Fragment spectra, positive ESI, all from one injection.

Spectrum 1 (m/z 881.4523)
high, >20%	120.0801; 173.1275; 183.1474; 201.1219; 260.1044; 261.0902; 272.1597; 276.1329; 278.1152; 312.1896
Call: By mass alone: 120.0801 C8H10N+. Possible markers: 120.0801 (phenylalanine immonium). Retention 4.1 min.

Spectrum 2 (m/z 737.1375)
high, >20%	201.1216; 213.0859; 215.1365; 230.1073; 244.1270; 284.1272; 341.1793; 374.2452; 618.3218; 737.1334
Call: Unknown. Retention 4.2 min.

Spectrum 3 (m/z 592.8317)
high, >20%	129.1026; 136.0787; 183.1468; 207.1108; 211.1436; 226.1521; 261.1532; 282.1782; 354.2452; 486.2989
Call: By mass alone: 129.1026 C6H13N2O+. Retention 4.3 min.

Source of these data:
Sample origin: Mus musculus
Acquired on: impact
Run details: extract: methanol-water (1:1); method: C18 RP-UHPLC, Bruker Maxis Impact, positive ESI; health: colorectal cancer; material: caecum tissue
Dataset: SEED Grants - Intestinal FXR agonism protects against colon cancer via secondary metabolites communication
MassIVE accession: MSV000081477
